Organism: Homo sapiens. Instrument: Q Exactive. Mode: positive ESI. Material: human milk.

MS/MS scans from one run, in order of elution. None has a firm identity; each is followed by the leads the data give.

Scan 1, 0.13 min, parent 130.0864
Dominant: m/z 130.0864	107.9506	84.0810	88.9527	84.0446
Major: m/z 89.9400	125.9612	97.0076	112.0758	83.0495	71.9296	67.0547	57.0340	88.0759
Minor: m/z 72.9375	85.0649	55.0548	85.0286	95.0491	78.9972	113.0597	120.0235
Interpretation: Ion C6H12NO2+, likely [M+H]+ of C6H11NO2; structure open.
Fragment ions: 55.0548: C4H7+ (C2H5NO2 lost) | 57.0340: C3H5O+ (C3H7NO lost) | 67.0547: C5H7+ (CH5NO2 lost) | 83.0495: C5H7O+ (CH5NO lost) | 84.0446: C4H6NO+ (C2H6O lost) | 84.0810: C5H10N+ (CH2O2 lost) | 85.0286: C4H5O2+ (C2H7N lost) | 85.0649: C5H9O+ (CH3NO lost) | 88.0759: C4H10NO+ (C2H2O lost) | 95.0491: C6H7O+ (H2O + NH3 lost) | 112.0758: C6H10NO+ (H2O lost) | 113.0597: C6H9O2+ (NH3 lost) | 130.0864: C6H12NO2+ (precursor)

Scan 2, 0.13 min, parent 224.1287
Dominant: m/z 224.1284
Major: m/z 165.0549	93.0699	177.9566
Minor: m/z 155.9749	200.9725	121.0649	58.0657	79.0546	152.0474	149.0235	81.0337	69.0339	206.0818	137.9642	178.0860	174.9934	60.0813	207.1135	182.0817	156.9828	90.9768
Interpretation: Tentative composition C12H18NO3+.
Fragment ions: 58.0657: C3H8N+ | 60.0813: C3H10N+ | 69.0339: C4H5O+ | 79.0546: C6H7+ | 81.0337: C5H5O+ | 93.0699: C7H9+ | 121.0649: C8H9O+ | 152.0474: C8H8O3+• | 165.0549: C9H9O3+ (C3H9N lost) | 178.0860: C10H12NO2+ (C2H6O lost) | 182.0817: C9H12NO3+ (C3H6 lost) | 224.1284: C12H18NO3+ (precursor)

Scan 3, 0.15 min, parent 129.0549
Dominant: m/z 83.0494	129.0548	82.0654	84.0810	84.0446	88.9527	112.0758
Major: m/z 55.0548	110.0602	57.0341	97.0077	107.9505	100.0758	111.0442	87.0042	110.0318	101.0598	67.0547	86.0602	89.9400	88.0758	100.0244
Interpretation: Precursor loses H2O to 111.0442, CO to 101.0598, CH2O2 to 83.0494, C2H2O3 to 55.0548. Low-mass fragments fit 111.0442 C6H7O2+, 101.0598 C5H9O2+, 84.0446 C4H6NO+, 83.0494 C5H7O+, 67.0547 C5H7+.

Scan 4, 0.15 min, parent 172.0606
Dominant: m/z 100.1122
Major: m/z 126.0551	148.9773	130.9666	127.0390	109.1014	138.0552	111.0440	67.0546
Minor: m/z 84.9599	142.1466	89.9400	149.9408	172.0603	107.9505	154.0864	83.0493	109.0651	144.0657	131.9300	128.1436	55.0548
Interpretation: Ion formula C7H10NO4+; adduct and structure open. A better scan would help confirm this. Some main peaks are unassigned, so the spectrum may be mixed.

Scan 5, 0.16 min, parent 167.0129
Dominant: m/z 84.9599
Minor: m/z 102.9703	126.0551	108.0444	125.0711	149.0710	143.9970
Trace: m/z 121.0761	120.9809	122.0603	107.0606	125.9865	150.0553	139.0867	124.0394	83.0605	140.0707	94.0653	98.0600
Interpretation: Probably not a sample metabolite as such: calcium adduct ion, CaC5H7N2O2+.

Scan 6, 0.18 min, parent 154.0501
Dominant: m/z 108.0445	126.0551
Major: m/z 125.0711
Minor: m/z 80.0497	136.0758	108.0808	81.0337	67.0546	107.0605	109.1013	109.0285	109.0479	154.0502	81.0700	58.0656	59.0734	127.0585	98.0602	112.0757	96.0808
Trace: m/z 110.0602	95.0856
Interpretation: Ion C7H8NO3+, likely [M+H]+ of C7H7NO3; structure open.
Fragment ions: 67.0546: C5H7+ (C2HNO3 lost) | 80.0497: C5H6N+ (C2H2O3 lost) | 81.0337: C5H5O+ (C2H3NO2 lost) | 98.0602: C5H8NO+ (C2O2 lost) | 108.0445: C6H6NO+ (CH2O2 lost) | 109.0285: C6H5O2+ (CH3NO lost) | 110.0602: C6H8NO+ (CO2 lost) | 126.0551: C6H8NO2+ (CO lost) | 154.0502: C7H8NO3+ (precursor)

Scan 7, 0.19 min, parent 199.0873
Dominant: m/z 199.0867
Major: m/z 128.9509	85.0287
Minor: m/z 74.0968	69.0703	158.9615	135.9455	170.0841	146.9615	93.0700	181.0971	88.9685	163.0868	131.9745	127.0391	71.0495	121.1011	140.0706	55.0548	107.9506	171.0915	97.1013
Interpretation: Tentative composition C12H11N2O+. A better scan would help confirm this.

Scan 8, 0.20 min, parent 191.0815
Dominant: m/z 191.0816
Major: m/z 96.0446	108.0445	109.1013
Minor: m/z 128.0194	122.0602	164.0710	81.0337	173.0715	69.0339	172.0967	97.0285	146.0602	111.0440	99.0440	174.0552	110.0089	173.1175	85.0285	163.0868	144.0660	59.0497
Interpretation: Tentative composition C10H11N2O2+.
Fragment ions: 59.0497: C3H7O+ | 69.0339: C4H5O+ | 81.0337: C5H5O+ | 85.0285: C4H5O2+ | 96.0446: C5H6NO+ (C5H5NO lost) | 97.0285: C5H5O2+ (C5H6N2 lost) | 99.0440: C5H7O2+ (C5H4N2 lost) | 108.0445: C6H6NO+ (C4H5NO lost) | 111.0440: C6H7O2+ (C4H4N2 lost) | 122.0602: C7H8NO+ (C3H3NO lost) | 146.0602: C9H8NO+ (CH3NO lost) | 163.0868: C9H11N2O+ (CO lost) | 164.0710: C9H10NO2+ (HCN lost) | 173.0715: C10H9N2O+ (H2O lost) | 174.0552: C10H8NO2+ (NH3 lost) | 191.0816: C10H11N2O2+ (precursor)

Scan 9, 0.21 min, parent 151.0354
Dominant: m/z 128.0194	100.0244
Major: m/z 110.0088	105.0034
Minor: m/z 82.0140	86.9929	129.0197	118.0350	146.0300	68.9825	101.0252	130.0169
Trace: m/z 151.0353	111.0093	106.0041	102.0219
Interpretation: Probably not a sample metabolite as such: magnesium adduct ion, MgC5H7N2O2+.

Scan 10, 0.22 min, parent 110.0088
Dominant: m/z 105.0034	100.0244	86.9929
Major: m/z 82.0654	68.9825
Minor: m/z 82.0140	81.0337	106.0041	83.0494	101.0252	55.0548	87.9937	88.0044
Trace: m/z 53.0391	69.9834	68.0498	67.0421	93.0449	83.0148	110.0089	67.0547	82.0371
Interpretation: Probably not a sample metabolite as such: magnesium adduct ion, MgC3H4NO2+.

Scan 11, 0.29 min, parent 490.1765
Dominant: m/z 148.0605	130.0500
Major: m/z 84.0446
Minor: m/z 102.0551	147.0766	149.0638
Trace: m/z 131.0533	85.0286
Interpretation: Probably not a sample metabolite as such: magnesium adduct ion, MgC17H30N4O11+.

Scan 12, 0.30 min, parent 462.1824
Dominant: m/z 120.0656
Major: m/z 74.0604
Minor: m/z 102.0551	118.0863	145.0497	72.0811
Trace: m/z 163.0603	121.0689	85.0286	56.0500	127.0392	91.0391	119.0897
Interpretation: Candidate ion formulas, none certain: C16H32NO14+ (84% of fragment height). If C16H32NO14+: fragment formulas: 163.0603 C6H11O5+, 145.0497 C6H9O4+.

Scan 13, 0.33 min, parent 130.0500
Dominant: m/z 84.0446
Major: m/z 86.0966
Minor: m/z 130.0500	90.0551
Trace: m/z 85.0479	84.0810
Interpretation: Likely Pyroglutamic acid, O=C1CCC(C(=O)O)N1 (C5H7NO3, [M+H]+). Class: Carboxylic acids and derivatives.
Fragment ions: 84.0446: C4H6NO+ (CH2O2 lost) | 130.0500: C5H8NO3+ (precursor)
Candidates for C5H7NO3 [M+H]+, with the chance of each: Pyroglutamic acid, O=C1CCC(C(=O)O)N1 0.76 | 4-hydroxy-2,3-dihydro-1H-pyrrole-2-carboxylic acid, O=C(O)C1CC(O)=CN1 0.03 | not listed 0.21

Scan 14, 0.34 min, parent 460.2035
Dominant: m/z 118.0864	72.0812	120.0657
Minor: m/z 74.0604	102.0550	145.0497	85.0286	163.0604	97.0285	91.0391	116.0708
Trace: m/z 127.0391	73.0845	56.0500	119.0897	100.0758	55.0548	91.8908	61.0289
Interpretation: Candidate ion formulas, none certain: C17H34NO13+ (88% of fragment height). If C17H34NO13+: assigned ions: 163.0604 C6H11O5+, 145.0497 C6H9O4+, 127.0391 C6H7O3+, 97.0285 C5H5O2+, 91.0391 C3H7O3+, 85.0286 C4H5O2+.

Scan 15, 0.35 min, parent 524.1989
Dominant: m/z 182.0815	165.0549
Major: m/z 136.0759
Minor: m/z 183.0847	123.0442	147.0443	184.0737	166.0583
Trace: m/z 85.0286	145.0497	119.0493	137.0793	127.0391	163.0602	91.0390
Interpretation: Low-mass fragments fit 136.0759 C8H10NO+, 123.0442 C7H7O2+.

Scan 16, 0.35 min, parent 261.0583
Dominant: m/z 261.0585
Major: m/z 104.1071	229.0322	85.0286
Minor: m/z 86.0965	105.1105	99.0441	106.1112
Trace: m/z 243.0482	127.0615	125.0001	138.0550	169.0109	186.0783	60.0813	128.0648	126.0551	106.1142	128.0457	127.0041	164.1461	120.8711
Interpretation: Precursor loses H2O to 243.0482, CH4O to 229.0322. Low-mass fragments fit 138.0550 C7H8NO2+, 126.0551 C6H8NO2+, 99.0441 C5H7O2+, 85.0286 C4H5O2+, 60.0813 C3H10N+.

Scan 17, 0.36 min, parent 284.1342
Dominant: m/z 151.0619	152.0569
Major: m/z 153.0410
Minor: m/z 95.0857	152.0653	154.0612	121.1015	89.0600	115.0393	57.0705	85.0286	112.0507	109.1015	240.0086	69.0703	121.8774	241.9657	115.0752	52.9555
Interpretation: Low-mass fragments fit 154.0612 C6H8N3O2+, 151.0619 C6H7N4O+, 115.0752 C6H11O2+, 112.0507 C4H6N3O+, 89.0600 C4H9O2+, 69.0703 C5H9+.

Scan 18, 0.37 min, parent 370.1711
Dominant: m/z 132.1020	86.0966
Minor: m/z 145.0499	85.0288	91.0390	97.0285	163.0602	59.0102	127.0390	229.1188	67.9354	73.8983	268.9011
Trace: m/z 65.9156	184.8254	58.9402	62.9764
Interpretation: Tentative composition C14H28NO10+. This ion alone may not settle the call.
Fragment ions: 85.0288: C4H5O2+ | 86.0966: C5H12N+ | 91.0390: C3H7O3+ | 97.0285: C5H5O2+ | 127.0390: C6H7O3+ | 132.1020: C6H14NO2+ | 145.0499: C6H9O4+ | 163.0602: C6H11O5+

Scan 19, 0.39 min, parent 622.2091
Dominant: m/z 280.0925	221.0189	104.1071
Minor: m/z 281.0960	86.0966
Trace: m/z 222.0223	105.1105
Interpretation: Low-mass fragments fit 104.1071 C5H14NO+, 86.0966 C5H12N+.

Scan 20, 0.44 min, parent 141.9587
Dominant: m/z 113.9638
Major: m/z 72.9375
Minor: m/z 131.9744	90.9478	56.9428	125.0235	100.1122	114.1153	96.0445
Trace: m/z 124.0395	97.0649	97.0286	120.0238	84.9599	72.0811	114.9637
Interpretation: Likely inorganic or metal-containing ion.

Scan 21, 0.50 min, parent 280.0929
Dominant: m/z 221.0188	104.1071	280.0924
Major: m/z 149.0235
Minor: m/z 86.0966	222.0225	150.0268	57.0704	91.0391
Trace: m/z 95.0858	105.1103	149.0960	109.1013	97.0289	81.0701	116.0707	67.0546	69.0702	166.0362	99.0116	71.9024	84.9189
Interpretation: Likely Glycero-3-phosphocholine, C[N+](C)(C)CCOP(=O)([O-])OCC(O)CO (C8H20NO6P, [M+Na]+).
Fragment ions: 57.0704: C4H9+ | 86.0966: C5H12N+ | 91.0391: C3H7O3+ | 95.0858: C7H11+ | 104.1071: C5H14NO+ choline | 221.0188: C5H11NaO6P+ (piece *CCOP(=O)([O-])OCC(O)CO) | 280.0924: C8H20NNaO6P+ (precursor)
Candidates for C8H20NO6P [M+Na]+, with the chance of each: Glycero-3-phosphocholine, C[N+](C)(C)CCOP(=O)([O-])OCC(O)CO 0.89 | beta-glycerylphosphocholine, C[N+](C)(C)CCOP(=O)([O-])OC(CO)CO 0.04 | not listed 0.07

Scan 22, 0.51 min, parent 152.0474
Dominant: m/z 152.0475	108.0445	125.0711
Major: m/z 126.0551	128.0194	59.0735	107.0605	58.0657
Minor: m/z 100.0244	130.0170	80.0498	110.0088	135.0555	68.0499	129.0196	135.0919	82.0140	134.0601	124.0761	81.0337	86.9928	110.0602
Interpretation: Low-mass fragments fit 108.0445 C6H6NO+, 81.0337 C5H5O+, 80.0498 C5H6N+, 68.0499 C4H6N+, 58.0657 C3H8N+.
